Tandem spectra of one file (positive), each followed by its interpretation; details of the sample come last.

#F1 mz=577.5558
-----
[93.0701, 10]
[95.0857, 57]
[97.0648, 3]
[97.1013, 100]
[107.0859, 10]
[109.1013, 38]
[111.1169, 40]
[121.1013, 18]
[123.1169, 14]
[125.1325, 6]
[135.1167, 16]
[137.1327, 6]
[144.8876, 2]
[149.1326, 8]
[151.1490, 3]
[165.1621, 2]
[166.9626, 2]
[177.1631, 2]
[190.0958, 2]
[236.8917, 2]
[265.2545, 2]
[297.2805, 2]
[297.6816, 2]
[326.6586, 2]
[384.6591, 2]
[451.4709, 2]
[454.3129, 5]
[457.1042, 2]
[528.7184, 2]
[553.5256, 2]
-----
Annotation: Best ion formula, uncertain: C38H73O3+. This ion alone may not settle the call. (p = 0.60). Observed at 63.4 min.
Peaks:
  m/z 93.0701 C7H9+
  m/z 95.0857 C7H11+
  m/z 97.1013 C7H13+
  m/z 107.0859 C8H11+
  m/z 109.1013 C8H13+
  m/z 111.1169 C8H15+
  m/z 121.1013 C9H13+
  m/z 123.1169 C9H15+
  m/z 125.1325 C9H17+
  m/z 135.1167 C10H15+
  m/z 137.1327 C10H17+
  m/z 149.1326 C11H17+

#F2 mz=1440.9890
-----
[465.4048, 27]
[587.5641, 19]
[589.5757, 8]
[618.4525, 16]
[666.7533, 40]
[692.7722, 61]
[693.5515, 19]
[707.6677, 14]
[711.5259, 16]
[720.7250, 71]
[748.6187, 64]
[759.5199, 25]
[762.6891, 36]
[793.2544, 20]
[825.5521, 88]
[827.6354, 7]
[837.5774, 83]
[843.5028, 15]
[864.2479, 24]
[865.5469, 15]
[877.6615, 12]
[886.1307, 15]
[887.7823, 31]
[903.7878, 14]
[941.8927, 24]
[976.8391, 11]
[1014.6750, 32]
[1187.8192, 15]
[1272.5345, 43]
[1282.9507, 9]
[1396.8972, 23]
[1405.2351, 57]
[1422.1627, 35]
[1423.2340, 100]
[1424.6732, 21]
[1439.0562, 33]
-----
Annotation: Best ion formula, uncertain: C79H144NO17P2+. This scan alone may not settle the call. Much of the strong signal is not assigned to this ion. Observed at 63.2 min.

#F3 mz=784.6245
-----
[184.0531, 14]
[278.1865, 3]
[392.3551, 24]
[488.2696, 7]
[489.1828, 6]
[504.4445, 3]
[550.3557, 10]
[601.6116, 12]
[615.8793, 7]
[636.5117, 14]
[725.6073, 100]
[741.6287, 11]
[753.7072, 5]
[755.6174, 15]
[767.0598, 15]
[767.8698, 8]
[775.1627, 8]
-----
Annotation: Best ion formula, uncertain: C45H87NO7P+. This scan alone may not settle the call. (p = 0.52). Observed at 63.4 min.
Peaks:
  m/z 636.5117 C38H71NO4P+

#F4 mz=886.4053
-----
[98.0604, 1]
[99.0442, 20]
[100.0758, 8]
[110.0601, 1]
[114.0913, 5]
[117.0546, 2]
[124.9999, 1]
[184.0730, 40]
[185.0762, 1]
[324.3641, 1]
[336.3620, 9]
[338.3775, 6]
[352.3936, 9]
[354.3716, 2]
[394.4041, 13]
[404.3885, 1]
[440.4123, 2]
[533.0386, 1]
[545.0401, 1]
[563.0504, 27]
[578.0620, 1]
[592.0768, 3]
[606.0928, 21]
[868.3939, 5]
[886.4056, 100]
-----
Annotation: Neutral losses: H2O to 868.3939. Small ions: 117.0546 C5H9O3+. Observed at 63.5 min.

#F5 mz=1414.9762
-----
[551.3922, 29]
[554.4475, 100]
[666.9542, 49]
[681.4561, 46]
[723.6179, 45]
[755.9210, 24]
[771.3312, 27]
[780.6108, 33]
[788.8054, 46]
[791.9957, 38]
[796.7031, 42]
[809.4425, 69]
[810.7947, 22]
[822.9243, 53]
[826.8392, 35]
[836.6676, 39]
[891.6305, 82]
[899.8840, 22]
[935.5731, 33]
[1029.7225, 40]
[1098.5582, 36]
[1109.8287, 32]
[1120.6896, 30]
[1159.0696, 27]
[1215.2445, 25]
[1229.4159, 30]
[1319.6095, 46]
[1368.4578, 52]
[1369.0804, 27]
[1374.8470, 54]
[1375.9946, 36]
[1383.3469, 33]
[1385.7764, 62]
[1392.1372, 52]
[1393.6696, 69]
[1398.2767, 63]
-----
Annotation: Best ion formula, uncertain: C77H142NO17P2+. Much of the strong signal is not assigned to this ion. Observed at 63.0 min.

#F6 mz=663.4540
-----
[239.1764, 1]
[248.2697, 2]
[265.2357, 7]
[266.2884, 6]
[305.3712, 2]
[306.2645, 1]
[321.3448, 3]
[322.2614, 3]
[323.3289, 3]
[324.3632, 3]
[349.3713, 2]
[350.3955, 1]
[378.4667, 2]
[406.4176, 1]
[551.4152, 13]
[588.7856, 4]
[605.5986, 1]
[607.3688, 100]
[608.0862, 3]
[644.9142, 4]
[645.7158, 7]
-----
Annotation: Ion formula C42H64O4P+; adduct and structure open. This scan alone may not settle the call. Observed at 63.0 min.

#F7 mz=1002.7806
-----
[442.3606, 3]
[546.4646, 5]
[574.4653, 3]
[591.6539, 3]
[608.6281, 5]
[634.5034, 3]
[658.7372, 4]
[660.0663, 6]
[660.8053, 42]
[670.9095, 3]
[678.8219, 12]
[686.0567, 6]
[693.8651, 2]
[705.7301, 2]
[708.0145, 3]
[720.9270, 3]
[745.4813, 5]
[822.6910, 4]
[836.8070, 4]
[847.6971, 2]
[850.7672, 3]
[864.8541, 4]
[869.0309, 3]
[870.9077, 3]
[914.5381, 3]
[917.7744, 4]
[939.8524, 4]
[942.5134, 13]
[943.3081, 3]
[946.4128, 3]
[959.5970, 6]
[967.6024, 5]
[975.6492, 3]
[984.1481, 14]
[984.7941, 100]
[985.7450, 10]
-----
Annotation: Best ion formula, uncertain: C56H108NO13+. This scan alone may not settle the call. Observed at 63.2 min.

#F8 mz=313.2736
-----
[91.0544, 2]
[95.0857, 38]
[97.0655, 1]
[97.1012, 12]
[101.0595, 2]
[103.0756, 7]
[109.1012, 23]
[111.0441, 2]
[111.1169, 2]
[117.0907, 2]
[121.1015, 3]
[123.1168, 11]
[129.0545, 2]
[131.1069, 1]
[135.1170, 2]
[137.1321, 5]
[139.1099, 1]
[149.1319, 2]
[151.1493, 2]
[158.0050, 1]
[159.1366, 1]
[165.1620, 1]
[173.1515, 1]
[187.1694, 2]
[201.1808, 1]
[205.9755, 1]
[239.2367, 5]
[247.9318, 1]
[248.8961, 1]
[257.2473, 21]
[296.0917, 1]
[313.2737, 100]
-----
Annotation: Probably MG 16:0, C19H38O4, as [M+H-H2O]+. (p = 0.73). Observed at 63.0 min.
Peaks:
  m/z 91.0544 C7H7+
  m/z 95.0857 C7H11+
  m/z 97.1012 C7H13+
  m/z 101.0595 C5H9O2+
  m/z 103.0756 C5H11O2+
  m/z 109.1012 C8H13+
  m/z 111.0441 C6H7O2+
  m/z 111.1169 C8H15+
  m/z 117.0907 C6H13O2+
  m/z 121.1015 C9H13+
  m/z 123.1168 C9H15+
  m/z 129.0545 C6H9O3+
  m/z 135.1170 C10H15+
  m/z 137.1321 C10H17+
  m/z 149.1319 C11H17+
  m/z 187.1694 C11H23O2+
  m/z 239.2367 C16H31O+ (C3H6O2 lost)
  m/z 257.2473 C16H33O2+ (C3H4O lost)
  m/z 313.2737 C19H37O3+ (precursor)

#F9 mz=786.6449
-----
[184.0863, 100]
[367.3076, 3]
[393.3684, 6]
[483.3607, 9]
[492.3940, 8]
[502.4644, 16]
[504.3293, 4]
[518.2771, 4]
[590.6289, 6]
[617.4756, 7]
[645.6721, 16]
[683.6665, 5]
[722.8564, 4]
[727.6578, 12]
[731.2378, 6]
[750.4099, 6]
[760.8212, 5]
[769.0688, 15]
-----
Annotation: A weak lead: SM 39:3;O2, C44H85N2O6P, [M+NH4]+. This scan alone may not settle the call. (p = 0.57). Observed at 63.2 min.
Peaks:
  m/z 184.0863 C11H10N3+
  m/z 483.3607 C28H52O4P+
  m/z 492.3940 C25H55N3O4P+
  m/z 502.4644 C33H60NO2+

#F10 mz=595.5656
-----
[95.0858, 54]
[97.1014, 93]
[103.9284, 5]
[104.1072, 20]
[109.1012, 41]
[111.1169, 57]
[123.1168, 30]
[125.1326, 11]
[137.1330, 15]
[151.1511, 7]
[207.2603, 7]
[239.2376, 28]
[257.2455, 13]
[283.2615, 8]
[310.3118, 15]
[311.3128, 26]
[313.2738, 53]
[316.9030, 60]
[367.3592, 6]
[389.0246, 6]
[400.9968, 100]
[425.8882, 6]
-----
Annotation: Best ion formula, uncertain: C38H75O4+. (p = 0.73). Observed at 63.4 min.
Peaks:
  m/z 95.0858 C7H11+
  m/z 97.1014 C7H13+
  m/z 109.1012 C8H13+
  m/z 111.1169 C8H15+
  m/z 123.1168 C9H15+
  m/z 125.1326 C9H17+
  m/z 137.1330 C10H17+
  m/z 239.2376 C16H31O+
  m/z 283.2615 C18H35O2+
  m/z 313.2738 C19H37O3+
  m/z 367.3592 C24H47O2+

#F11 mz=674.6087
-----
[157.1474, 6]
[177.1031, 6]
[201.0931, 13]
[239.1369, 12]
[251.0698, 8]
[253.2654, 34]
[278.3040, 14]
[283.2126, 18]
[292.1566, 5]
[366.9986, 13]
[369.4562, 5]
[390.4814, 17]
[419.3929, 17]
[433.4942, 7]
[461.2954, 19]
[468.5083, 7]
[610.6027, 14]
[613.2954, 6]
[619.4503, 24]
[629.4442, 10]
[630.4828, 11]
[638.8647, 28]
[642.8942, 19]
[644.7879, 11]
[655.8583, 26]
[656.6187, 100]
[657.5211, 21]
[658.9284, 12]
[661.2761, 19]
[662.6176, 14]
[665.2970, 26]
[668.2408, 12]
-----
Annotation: Best ion formula, uncertain: C43H80NO4+. This ion alone may not settle the call. Observed at 62.9 min.

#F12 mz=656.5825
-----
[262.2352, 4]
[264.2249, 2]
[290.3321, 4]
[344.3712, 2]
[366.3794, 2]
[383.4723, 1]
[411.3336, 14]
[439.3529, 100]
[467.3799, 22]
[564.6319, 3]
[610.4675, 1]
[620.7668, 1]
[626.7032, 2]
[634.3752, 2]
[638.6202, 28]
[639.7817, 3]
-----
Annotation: Ion formula C39H78NO6+; adduct and structure open. This scan alone may not settle the call. Much of the strong signal is not assigned to this ion. Observed at 63.3 min.

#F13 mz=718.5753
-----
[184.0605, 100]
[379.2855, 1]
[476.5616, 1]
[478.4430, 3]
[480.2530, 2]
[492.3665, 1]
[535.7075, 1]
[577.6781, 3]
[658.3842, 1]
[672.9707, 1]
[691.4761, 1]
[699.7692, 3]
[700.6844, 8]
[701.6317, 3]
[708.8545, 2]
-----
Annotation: Best ion formula, uncertain: C40H81NO7P+. (p = 0.55). Observed at 62.8 min.
Peaks:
  m/z 184.0605 C8H10NO4+

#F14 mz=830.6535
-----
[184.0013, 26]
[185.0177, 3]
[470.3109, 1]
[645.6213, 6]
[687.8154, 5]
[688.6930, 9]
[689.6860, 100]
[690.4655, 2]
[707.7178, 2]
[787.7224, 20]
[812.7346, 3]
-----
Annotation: Best ion formula, uncertain: C47H91NO8P+. What was isolated is the M+2 isotope of that ion. Observed at 63.0 min.

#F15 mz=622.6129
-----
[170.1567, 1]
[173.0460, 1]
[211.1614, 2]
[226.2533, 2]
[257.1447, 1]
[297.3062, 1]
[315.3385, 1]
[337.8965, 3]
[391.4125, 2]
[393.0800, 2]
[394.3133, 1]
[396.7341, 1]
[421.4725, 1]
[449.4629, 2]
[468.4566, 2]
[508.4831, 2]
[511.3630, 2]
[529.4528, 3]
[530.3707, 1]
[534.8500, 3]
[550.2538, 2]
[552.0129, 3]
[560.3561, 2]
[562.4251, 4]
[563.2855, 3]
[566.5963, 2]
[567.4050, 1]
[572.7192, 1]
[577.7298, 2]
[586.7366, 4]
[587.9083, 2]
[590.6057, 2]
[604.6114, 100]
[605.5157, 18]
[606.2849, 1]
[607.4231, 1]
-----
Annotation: Best ion formula, uncertain: C40H80NO3+. Observed at 62.7 min.

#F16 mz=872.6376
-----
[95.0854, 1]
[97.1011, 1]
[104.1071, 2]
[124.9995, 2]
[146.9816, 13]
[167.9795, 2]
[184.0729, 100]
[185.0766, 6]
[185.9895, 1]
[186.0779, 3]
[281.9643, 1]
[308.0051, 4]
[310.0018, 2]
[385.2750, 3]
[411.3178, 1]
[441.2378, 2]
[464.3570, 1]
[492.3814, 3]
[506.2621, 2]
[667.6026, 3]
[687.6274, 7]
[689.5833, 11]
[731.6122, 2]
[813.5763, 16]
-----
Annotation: Likely formula C48H90NO10P ([M+H]+, ion C48H91NO10P+). Likely class: Glycerophospholipids. (p = 0.75). Observed at 63.2 min.
Peaks:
  m/z 184.0729 C5H15NO4P+
  m/z 687.6274 C45H83O4+

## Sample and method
Species: Homo sapiens
MS platform: LTQ Orbitrap Velos
Time: 12 h
Treatment: pandemic H1N1 influenza virus (Cal04)
Extract: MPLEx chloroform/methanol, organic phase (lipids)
Strain: Calu-3
Method: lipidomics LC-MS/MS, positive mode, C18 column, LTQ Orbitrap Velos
Material: cultured lung cells, lipid extract
Project: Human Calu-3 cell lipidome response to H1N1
Keywords: omics, lipidomics, H7N9
